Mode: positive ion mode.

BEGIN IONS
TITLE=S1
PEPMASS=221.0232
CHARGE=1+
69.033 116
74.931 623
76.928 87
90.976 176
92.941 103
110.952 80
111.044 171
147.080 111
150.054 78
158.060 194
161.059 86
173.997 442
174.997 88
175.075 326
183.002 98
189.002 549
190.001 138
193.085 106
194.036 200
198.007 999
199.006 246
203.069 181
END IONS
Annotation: Likely calcium adduct ion: CaC5H12N3O2Cl+. (p = 0.56). Eluted at 1.0 min.

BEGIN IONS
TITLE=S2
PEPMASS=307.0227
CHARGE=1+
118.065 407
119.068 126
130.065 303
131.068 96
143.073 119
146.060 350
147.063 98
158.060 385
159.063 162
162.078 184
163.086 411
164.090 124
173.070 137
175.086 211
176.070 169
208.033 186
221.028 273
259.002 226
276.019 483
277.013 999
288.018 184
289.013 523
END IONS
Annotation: Reads as metal adduct ion. (p = 0.56). Eluted at 1.2 min.

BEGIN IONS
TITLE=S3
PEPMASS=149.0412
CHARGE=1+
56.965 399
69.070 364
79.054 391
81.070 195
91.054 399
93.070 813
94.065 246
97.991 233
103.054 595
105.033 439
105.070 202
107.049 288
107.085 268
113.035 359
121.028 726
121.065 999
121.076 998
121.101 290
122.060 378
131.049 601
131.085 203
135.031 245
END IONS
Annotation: Low-mass fragments fit 103.054 C8H7+, 91.054 C7H7+. Possible markers: 91.054 (benzyl or tropylium). No formula scored well. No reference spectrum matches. Eluted at 1.2 min.

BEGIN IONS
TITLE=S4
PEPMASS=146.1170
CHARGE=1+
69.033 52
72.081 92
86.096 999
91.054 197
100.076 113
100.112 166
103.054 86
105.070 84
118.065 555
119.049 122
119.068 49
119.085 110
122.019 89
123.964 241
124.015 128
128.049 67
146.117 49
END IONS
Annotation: Composition C7H16NO2+; not identified further. Eluted at 0.9 min.

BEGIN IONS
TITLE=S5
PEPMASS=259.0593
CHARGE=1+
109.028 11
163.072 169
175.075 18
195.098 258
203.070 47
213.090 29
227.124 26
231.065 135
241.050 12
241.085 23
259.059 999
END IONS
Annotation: Composition C14H11O5+; not identified further. A better scan would help confirm this. Eluted at 1.0 min.

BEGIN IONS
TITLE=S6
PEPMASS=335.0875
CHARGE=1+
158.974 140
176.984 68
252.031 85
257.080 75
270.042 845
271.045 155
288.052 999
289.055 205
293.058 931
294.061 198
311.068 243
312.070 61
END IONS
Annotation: Likely calcium adduct ion: CaC11H21NO8+. (p = 0.54). Eluted at 1.2 min.

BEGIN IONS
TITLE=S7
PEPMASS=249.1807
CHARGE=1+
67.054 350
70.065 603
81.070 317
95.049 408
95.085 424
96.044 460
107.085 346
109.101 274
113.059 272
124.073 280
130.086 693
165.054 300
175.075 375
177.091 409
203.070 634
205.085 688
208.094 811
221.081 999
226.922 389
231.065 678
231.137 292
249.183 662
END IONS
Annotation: Low-mass fragments fit 130.086 C6H12NO2+, 113.059 C6H9O2+, 109.101 C8H13+, 95.085 C7H11+, 81.070 C6H9+, 70.065 C4H8N+, 67.054 C5H7+. Possible markers: 70.065 (proline immonium). No formula scored well. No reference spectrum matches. Eluted at 1.1 min.

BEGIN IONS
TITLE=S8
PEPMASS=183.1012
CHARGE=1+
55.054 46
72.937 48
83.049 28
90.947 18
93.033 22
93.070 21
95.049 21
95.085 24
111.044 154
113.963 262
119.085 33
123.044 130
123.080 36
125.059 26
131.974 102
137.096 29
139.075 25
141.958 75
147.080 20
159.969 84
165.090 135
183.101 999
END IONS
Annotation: C10H15O3+; most likely C10H14O3 as [M+H]+. No structure assigned. (p = 0.87). Eluted at 0.9 min.
Peaks:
- 55.054 C4H7+
- 83.049 C5H7O+
- 93.033 C6H5O+
- 93.070 C7H9+
- 95.049 C6H7O+
- 95.085 C7H11+
- 111.044 C6H7O2+
- 119.085 C9H11+
- 123.044 C7H7O2+
- 123.080 C8H11O+
- 125.059 C7H9O2+
- 137.096 C9H13O+
- 139.075 C8H11O2+
- 147.080 C10H11O+
- 165.090 C10H13O2+
- 183.101 C10H15O3+ precursor

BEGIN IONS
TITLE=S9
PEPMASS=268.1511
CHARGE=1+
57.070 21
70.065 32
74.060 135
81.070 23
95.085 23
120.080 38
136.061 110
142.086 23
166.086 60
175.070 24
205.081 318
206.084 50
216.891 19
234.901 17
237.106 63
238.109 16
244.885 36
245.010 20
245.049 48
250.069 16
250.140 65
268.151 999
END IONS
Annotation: Composition C12H23NNaO4+; not identified further. Another ion of the same compound would help confirm this. Eluted at 1.0 min.

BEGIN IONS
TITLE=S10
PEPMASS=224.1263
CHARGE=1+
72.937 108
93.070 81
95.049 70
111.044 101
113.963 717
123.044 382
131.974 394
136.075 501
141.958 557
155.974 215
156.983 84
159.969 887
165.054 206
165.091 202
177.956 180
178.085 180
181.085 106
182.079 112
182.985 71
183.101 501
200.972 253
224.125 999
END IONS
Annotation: Precursor loses C3H6 to 182.079, C2H6O to 178.085, C3H9N to 165.054. Low-mass fragments fit 136.075 C8H10NO+, 123.044 C7H7O2+, 111.044 C6H7O2+, 95.049 C6H7O+, 93.070 C7H9+. Possible markers: 136.075 (tyrosine immonium). No formula scored well. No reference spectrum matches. Eluted at 1.2 min.

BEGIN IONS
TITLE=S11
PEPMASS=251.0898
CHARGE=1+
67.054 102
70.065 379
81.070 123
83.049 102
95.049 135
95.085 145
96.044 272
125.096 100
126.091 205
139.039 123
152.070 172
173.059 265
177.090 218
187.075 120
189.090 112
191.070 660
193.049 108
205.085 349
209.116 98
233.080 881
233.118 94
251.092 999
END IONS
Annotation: Precursor loses H2O to 233.080, CH2O2 to 205.085, C2H4O2 to 191.070, C2H2O3 to 177.090. Low-mass fragments fit 139.039 C7H7O3+, 125.096 C8H13O+, 96.044 C5H6NO+, 95.085 C7H11+, 95.049 C6H7O+, 83.049 C5H7O+, 81.070 C6H9+, 70.065 C4H8N+, 67.054 C5H7+. Possible markers: 70.065 (proline immonium). No formula scored well. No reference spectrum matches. Eluted at 0.9 min.

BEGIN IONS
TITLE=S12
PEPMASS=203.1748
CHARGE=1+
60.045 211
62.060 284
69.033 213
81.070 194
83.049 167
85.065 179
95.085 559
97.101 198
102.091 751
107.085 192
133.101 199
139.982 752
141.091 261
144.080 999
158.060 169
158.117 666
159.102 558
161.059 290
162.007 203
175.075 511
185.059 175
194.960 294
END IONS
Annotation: Tentative composition C10H23N2O2+. Another ion of the same compound would help confirm this. Eluted at 1.4 min.

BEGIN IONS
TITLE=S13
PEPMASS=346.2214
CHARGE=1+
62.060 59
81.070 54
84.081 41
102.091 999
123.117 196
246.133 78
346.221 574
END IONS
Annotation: C17H32NO6+; most likely C17H31NO6 as [M+H]+. No structure assigned. (p = 0.79). Eluted at 0.9 min.
Peaks:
- 62.060 C2H8NO+
- 81.070 C6H9+
- 84.081 C5H10N+
- 102.091 C5H12NO+
- 123.117 C9H15+
- 246.133 C11H20NO5+
- 346.221 C17H32NO6+ precursor

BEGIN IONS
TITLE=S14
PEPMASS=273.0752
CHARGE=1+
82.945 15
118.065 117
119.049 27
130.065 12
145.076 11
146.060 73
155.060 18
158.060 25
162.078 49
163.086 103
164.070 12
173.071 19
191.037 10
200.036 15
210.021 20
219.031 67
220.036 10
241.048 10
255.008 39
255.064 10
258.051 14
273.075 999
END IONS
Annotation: Likely calcium adduct ion: CaC9H17N2O5+. (p = 0.50). Eluted at 1.1 min.

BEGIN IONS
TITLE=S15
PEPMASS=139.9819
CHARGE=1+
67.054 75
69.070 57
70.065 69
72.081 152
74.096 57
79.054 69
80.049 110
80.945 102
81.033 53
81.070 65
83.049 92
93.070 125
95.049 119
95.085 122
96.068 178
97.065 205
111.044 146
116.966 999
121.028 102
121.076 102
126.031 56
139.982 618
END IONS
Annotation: No formula scored well. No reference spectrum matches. Eluted at 1.0 min.

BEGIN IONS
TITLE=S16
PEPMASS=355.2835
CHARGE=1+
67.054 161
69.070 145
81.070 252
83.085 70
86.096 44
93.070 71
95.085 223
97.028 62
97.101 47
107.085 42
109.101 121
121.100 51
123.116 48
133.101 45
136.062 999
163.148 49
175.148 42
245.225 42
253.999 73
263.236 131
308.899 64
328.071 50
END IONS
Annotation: Composition C21H39O4+; not identified further. (p = 1.00). Eluted at 0.9 min.
Peaks:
- 67.054 C5H7+
- 69.070 C5H9+
- 81.070 C6H9+
- 83.085 C6H11+
- 93.070 C7H9+
- 95.085 C7H11+
- 97.028 C5H5O2+
- 97.101 C7H13+
- 107.085 C8H11+
- 109.101 C8H13+
- 123.116 C9H15+
- 133.101 C10H13+
- 163.148 C12H19+
- 175.148 C13H19+
- 245.225 C18H29+
- 263.236 C18H31O+

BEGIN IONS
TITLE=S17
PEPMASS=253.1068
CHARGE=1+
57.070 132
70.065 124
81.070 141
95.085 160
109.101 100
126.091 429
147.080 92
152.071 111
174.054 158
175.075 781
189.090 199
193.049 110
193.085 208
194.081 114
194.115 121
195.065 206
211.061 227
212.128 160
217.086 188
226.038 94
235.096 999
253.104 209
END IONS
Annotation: Precursor loses H2O to 235.096, C3H6 to 211.061, C2H4O2 to 193.085, CH2O2 + H2O to 189.090. Low-mass fragments fit 109.101 C8H13+, 95.085 C7H11+, 81.070 C6H9+, 70.065 C4H8N+, 57.070 C4H9+. No formula scored well. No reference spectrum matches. Eluted at 1.3 min.

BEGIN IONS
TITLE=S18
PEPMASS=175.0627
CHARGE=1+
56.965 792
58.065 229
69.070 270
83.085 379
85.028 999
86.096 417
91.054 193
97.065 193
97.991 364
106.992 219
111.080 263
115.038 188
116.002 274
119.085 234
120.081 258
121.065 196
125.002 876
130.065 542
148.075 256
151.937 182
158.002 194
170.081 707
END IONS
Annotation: Low-mass fragments fit 130.065 C9H8N+, 121.065 C8H9O+, 111.080 C7H11O+, 97.065 C6H9O+, 86.096 C5H12N+, 83.085 C6H11+, 69.070 C5H9+, 58.065 C3H8N+. Possible markers: 130.065 (indole methylene), 86.096 (leucine or isoleucine immonium). No formula scored well. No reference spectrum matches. Eluted at 1.2 min.

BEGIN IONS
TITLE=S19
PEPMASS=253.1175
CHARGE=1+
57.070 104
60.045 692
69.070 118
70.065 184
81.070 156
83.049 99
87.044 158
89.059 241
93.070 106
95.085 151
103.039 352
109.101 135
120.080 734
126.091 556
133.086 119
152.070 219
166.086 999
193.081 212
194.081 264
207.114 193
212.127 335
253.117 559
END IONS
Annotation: Likely Ser-phe, NC(CO)C(=O)NC(Cc1ccccc1)C(=O)O or a close isomer (C12H16N2O4, [M+H]+). Likely class: Carboxylic acids and derivatives. (p = 0.76). Eluted at 0.8 min.
Peaks:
- 57.070 C4H9+
- 60.045 C2H6NO+
- 69.070 C5H9+
- 70.065 C4H8N+
- 81.070 C6H9+
- 83.049 C5H7O+
- 87.044 C4H7O2+
- 89.059 C4H9O2+
- 93.070 C7H9+
- 95.085 C7H11+
- 103.039 C4H7O3+
- 109.101 C8H13+
- 120.080 C8H10N+
- 126.091 C7H12NO+
- 133.086 C6H13O3+
- 152.070 C8H10NO2+
- 166.086 C9H12NO2+
- 194.081 C10H12NO3+
- 253.117 C12H17N2O4+ precursor
Possible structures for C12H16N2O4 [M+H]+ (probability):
- Ser-phe, NC(CO)C(=O)NC(Cc1ccccc1)C(=O)O 0.76
- not listed 0.24

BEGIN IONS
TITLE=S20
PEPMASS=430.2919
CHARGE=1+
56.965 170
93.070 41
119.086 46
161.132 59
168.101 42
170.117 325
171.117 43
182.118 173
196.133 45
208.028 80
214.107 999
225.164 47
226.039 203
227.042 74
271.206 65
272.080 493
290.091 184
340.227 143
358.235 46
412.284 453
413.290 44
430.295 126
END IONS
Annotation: [M+H]+ of C26H39NO4; a weak lead is CCC(C)c1c(O)c(C(=O)C2C3C(C)CC(C)CC3C=CC2C2(C)OC2C)c(O)n1C or something close to it. (p = 0.66). Eluted at 1.3 min.
Peaks:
- 93.070 C7H9+
- 119.086 C9H11+
- 161.132 C12H17+
- 168.101 C9H14NO2+
- 170.117 C9H16NO2+
- 171.117 C13H15+
- 182.118 C10H16NO2+
- 196.133 C11H18NO2+
- 214.107 C10H16NO4+
- 225.164 C17H21+
- 412.284 C26H38NO3+
- 430.295 C26H40NO4+ precursor
Possible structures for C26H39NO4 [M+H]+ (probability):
- CCC(C)c1c(O)c(C(=O)C2C3C(C)CC(C)CC3C=CC2C2(C)OC2C)c(O)n1C 0.36
- C=C(C(C)O)C1C=CC2CC(C)CC(C)C2C1C(O)=C1C(=O)C(C(C)CC)N(C)C1=O 0.08
- CC1=CC2CC(C)CC(C)C2C(C(=O)C2=C(O)C(C(C)C)N(C)C2=O)C1C1(C)OC1C 0.04
- not listed 0.52

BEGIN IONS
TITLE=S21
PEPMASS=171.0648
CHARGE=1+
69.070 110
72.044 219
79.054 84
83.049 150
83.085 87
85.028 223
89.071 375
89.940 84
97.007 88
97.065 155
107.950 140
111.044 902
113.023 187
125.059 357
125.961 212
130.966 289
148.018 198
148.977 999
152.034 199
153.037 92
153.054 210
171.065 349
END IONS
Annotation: C8H11O4+; most likely C8H10O4 as [M+H]+. No structure assigned. Eluted at 1.1 min.

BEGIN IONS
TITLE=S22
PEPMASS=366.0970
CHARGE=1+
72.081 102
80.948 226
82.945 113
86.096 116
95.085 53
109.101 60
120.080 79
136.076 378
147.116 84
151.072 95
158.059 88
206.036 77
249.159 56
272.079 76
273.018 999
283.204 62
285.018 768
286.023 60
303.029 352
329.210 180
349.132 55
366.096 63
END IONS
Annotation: Low-mass fragments fit 136.076 C8H10NO+, 120.080 C8H10N+, 109.101 C8H13+, 95.085 C7H11+, 86.096 C5H12N+, 72.081 C4H10N+. Possible markers: 136.076 (tyrosine immonium). Tentative formulas, best first: C14H22Cl2N3O4+ (72% of fragment height). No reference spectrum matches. Eluted at 1.2 min.

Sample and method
Sample origin: Alternaria
Instrument: Q Exactive
This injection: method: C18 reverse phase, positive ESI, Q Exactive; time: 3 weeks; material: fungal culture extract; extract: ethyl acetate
Study: Chemical and Genetic Fungal Diversity
MassIVE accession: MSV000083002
